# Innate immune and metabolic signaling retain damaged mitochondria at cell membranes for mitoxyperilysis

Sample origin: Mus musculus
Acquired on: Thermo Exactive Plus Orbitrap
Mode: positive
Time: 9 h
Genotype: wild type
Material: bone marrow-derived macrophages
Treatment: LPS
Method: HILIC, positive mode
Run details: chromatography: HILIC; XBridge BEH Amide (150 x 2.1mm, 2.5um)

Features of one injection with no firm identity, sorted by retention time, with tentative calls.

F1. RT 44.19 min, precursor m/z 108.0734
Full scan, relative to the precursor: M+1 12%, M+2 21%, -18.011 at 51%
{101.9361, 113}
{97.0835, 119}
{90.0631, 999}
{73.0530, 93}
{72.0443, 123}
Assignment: Ion formula probably C4H11O3+. What was isolated is the M+1 isotope of that ion.

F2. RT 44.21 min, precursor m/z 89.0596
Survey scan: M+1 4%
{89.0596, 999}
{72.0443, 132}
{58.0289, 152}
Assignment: The ion is C4H9O2+. Another ion of the same compound would help confirm this.

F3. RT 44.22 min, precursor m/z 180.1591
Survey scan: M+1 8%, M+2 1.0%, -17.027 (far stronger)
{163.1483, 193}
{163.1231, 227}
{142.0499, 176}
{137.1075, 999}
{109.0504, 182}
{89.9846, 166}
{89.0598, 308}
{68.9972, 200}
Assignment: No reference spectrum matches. No confident formula.

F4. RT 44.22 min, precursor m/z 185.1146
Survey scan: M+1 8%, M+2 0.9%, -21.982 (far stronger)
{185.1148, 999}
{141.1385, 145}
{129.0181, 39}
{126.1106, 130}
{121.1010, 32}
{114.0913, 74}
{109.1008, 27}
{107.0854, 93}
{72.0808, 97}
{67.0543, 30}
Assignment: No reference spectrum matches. No confident formula. Low-mass fragments fit 114.0913 C6H12NO+.

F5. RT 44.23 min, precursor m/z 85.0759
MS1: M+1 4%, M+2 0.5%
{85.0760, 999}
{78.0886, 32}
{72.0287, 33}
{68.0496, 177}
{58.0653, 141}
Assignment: The ion is C4H9N2+. This scan alone may not settle the call.
Annotated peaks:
- 58.0653 = C3H8N+
- 68.0496 = C4H6N+
- 85.0760 = C4H9N2+ (precursor)
Structure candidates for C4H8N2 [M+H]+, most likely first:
- 0.10 4-aminobutanenitrile, N#CCCCN
- 0.03 2-methylpropane-1,3-diimine, CC(C=N)C=N
- 0.87 something else

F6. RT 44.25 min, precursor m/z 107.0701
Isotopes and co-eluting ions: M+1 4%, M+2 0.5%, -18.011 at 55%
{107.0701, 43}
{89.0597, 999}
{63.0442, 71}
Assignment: C4H11O3+; most likely C4H10O3 as [M+H]+. No structure assigned.
Annotated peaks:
- 63.0442 = C2H7O2+
- 89.0597 = C4H9O2+
- 107.0701 = C4H11O3+ (precursor)
Structure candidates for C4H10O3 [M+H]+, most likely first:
- 0.37 Diethylene glycol, OCCOCCO
- 0.21 1,2,4-Butanetriol, OCCC(O)CO
- 0.12 3-methoxypropane-1,2-diol, COCC(O)CO
- 0.30 something else

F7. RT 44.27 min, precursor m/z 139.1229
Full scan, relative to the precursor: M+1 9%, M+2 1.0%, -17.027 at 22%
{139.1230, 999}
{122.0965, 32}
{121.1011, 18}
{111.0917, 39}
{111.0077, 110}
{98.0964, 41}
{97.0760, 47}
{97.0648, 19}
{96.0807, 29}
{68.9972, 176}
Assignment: Ion formula probably C8H15N2+.

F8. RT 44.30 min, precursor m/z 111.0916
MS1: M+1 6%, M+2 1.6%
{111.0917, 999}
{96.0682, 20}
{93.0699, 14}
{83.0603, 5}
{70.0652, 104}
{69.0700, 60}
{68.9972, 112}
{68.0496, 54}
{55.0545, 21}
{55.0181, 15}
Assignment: The ion is C6H11N2+.
Annotated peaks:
- 55.0545 = C4H7+
- 68.0496 = C4H6N+
- 69.0700 = C5H9+
- 70.0652 = C4H8N+
- 83.0603 = C4H7N2+
- 111.0917 = C6H11N2+ (precursor)

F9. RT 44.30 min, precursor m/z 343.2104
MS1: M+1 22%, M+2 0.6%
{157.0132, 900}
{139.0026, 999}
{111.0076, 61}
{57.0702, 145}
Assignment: Tentatively tributyl (Z)-prop-1-ene-1,2,3-tricarboxylate, CCCCOC(=O)C=C(CC(=O)OCCCC)C(=O)OCCCC or a related isomer (C18H30O6, [M+H]+).
Annotated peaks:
- 57.0702 = C4H9+
- 111.0076 = C5H3O3+
- 157.0132 = C6H5O5+

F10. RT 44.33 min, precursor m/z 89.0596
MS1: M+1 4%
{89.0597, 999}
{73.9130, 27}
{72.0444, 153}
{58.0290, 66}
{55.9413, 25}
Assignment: Ion formula probably C4H9O2+.

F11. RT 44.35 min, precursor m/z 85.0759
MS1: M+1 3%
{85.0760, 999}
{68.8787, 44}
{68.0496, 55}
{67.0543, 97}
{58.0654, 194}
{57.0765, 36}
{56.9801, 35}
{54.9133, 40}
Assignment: The ion is C4H9N2+. This scan alone may not settle the call.

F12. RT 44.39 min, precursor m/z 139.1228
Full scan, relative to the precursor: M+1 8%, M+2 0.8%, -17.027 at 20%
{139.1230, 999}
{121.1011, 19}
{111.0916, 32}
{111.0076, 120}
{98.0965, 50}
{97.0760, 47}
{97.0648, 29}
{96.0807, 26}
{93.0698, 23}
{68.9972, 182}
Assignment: Ion formula probably C8H15N2+.

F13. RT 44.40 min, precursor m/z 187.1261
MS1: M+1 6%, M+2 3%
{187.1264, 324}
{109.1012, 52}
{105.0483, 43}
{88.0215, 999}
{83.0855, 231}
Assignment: [M+H]+ of C9H18N2S, probably 3-cyclohexyl-1,1-dimethylthiourea, CN(C)C(=S)NC1CCCCC1.
Annotated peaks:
- 83.0855 = C6H11+
- 88.0215 = C3H6NS+
- 105.0483 = C3H9N2S+
- 109.1012 = C8H13+
- 187.1264 = C9H19N2S+ (precursor)
Structure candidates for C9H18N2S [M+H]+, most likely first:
- 0.75 3-cyclohexyl-1,1-dimethylthiourea, CN(C)C(=S)NC1CCCCC1
- 0.25 something else

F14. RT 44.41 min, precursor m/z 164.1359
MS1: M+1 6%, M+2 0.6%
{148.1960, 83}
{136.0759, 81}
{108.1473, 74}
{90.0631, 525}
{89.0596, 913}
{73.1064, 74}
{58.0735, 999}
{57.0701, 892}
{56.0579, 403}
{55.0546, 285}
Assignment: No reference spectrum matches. No confident formula.

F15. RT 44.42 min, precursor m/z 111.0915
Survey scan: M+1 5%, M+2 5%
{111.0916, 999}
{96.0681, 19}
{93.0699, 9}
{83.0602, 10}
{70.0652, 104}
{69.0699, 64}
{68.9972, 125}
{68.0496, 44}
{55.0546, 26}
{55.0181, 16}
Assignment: The ion is C6H11N2+.
Annotated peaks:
- 55.0546 = C4H7+
- 68.0496 = C4H6N+
- 69.0699 = C5H9+
- 70.0652 = C4H8N+
- 83.0602 = C4H7N2+
- 111.0916 = C6H11N2+ (precursor)
